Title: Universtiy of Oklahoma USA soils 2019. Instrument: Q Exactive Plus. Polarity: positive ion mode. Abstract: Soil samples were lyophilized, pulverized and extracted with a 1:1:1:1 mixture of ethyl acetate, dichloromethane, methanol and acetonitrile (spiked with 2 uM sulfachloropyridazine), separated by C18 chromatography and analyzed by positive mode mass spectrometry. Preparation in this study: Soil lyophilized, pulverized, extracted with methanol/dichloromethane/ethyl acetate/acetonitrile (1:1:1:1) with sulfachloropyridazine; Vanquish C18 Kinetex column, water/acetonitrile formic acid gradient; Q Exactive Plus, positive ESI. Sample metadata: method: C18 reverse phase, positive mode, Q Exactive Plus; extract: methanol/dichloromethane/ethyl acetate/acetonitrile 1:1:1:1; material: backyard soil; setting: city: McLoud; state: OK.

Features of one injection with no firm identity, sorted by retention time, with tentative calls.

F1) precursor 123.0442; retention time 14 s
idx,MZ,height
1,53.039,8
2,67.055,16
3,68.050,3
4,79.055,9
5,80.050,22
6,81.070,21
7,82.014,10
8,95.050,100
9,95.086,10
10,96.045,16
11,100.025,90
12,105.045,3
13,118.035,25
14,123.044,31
C7H7O2+; most likely C7H6O2 as [M+H]+. No structure assigned.

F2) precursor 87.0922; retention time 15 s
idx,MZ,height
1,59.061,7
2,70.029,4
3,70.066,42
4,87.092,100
Tentatively Piperazine, C1CNCCN1 (C4H10N2, [M+H]+). Confidence 0.63.
Structure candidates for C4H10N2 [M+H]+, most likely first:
- Piperazine, C1CNCCN1 (0.63)
- none of these (0.37)
Peak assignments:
- 87.092 C4H11N2+ precursor
- 70.066 C4H8N+ loss of NH3
- 59.061 C2H7N2+ loss of C2H4

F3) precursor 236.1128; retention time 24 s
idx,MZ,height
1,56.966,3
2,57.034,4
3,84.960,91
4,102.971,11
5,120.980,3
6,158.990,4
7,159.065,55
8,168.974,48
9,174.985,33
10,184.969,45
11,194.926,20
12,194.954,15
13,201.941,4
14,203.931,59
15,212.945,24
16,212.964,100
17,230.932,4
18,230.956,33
The ion is C9H18NO6+. This ion alone may not settle the call. Some main peaks are unassigned, so the spectrum may be mixed.
